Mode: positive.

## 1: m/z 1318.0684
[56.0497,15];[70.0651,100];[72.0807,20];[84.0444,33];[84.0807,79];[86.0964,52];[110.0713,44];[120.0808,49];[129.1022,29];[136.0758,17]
Small ions: 136.0758 C8H10NO+, 129.1022 C6H13N2O+, 120.0808 C8H10N+, 110.0713 C5H8N3+, 86.0964 C5H12N+, 84.0807 C5H10N+, 84.0444 C4H6NO+, 72.0807 C4H10N+, 70.0651 C4H8N+, 56.0497 C3H6N+. Often a marker: 136.0758 (tyrosine immonium), 120.0808 (phenylalanine immonium), 110.0713 (histidine immonium); isomers are possible. Formula: undetermined. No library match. RT = 301 s

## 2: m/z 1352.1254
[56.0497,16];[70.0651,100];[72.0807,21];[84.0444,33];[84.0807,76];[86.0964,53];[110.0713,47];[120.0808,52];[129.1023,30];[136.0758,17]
Small ions: 136.0758 C8H10NO+, 129.1023 C6H13N2O+, 120.0808 C8H10N+, 110.0713 C5H8N3+, 86.0964 C5H12N+, 84.0807 C5H10N+, 84.0444 C4H6NO+, 72.0807 C4H10N+, 70.0651 C4H8N+, 56.0497 C3H6N+. Often a marker: 136.0758 (tyrosine immonium), 120.0808 (phenylalanine immonium), 110.0713 (histidine immonium); isomers are possible. Formula: undetermined. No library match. RT = 302 s

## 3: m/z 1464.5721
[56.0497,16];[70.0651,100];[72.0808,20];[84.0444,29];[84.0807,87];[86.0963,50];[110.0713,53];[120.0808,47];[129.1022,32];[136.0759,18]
Small ions: 136.0759 C8H10NO+, 129.1022 C6H13N2O+, 120.0808 C8H10N+, 110.0713 C5H8N3+, 86.0963 C5H12N+, 84.0807 C5H10N+, 84.0444 C4H6NO+, 72.0808 C4H10N+, 70.0651 C4H8N+, 56.0497 C3H6N+. Often a marker: 136.0759 (tyrosine immonium), 120.0808 (phenylalanine immonium), 110.0713 (histidine immonium); isomers are possible. Formula: undetermined. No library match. RT = 302 s

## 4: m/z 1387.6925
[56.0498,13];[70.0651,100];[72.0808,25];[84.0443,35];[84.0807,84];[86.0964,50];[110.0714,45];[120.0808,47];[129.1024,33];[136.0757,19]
Small ions: 136.0757 C8H10NO+, 129.1024 C6H13N2O+, 120.0808 C8H10N+, 110.0714 C5H8N3+, 86.0964 C5H12N+, 84.0807 C5H10N+, 84.0443 C4H6NO+, 72.0808 C4H10N+, 70.0651 C4H8N+, 56.0498 C3H6N+. Often a marker: 136.0757 (tyrosine immonium), 120.0808 (phenylalanine immonium), 110.0714 (histidine immonium); isomers are possible. Formula: undetermined. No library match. RT = 303 s

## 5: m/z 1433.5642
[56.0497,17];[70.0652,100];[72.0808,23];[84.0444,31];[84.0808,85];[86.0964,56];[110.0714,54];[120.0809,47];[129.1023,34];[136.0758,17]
Small ions: 136.0758 C8H10NO+, 129.1023 C6H13N2O+, 120.0809 C8H10N+, 110.0714 C5H8N3+, 86.0964 C5H12N+, 84.0808 C5H10N+, 84.0444 C4H6NO+, 72.0808 C4H10N+, 70.0652 C4H8N+, 56.0497 C3H6N+. Often a marker: 136.0758 (tyrosine immonium), 120.0809 (phenylalanine immonium), 110.0714 (histidine immonium); isomers are possible. Formula: undetermined. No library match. RT = 302 s

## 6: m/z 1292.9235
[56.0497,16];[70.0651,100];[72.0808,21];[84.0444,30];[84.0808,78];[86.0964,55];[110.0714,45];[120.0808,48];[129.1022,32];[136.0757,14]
Small ions: 136.0757 C8H10NO+, 129.1022 C6H13N2O+, 120.0808 C8H10N+, 110.0714 C5H8N3+, 86.0964 C5H12N+, 84.0808 C5H10N+, 84.0444 C4H6NO+, 72.0808 C4H10N+, 70.0651 C4H8N+, 56.0497 C3H6N+. Often a marker: 120.0808 (phenylalanine immonium), 110.0714 (histidine immonium), 86.0964 (leucine or isoleucine immonium); isomers are possible. Formula: undetermined. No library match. RT = 301 s

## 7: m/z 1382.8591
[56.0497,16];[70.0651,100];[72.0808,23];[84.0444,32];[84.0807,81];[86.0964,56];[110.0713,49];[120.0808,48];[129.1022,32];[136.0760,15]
Small ions: 136.0760 C8H10NO+, 129.1022 C6H13N2O+, 120.0808 C8H10N+, 110.0713 C5H8N3+, 86.0964 C5H12N+, 84.0807 C5H10N+, 84.0444 C4H6NO+, 72.0808 C4H10N+, 70.0651 C4H8N+, 56.0497 C3H6N+. Often a marker: 120.0808 (phenylalanine immonium), 110.0713 (histidine immonium), 86.0964 (leucine or isoleucine immonium); isomers are possible. Formula: undetermined. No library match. RT = 303 s

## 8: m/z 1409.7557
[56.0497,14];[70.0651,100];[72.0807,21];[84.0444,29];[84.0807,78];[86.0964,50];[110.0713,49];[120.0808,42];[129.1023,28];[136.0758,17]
Small ions: 136.0758 C8H10NO+, 129.1023 C6H13N2O+, 120.0808 C8H10N+, 110.0713 C5H8N3+, 86.0964 C5H12N+, 84.0807 C5H10N+, 84.0444 C4H6NO+, 72.0807 C4H10N+, 70.0651 C4H8N+, 56.0497 C3H6N+. Often a marker: 136.0758 (tyrosine immonium), 120.0808 (phenylalanine immonium), 110.0713 (histidine immonium); isomers are possible. Formula: undetermined. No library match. RT = 302 s

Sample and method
Species: Mus musculus
Acquired on: Q Exactive
Extract: 70% methanol
Material: blood serum
Study: BAAT knockout mouse metabolome
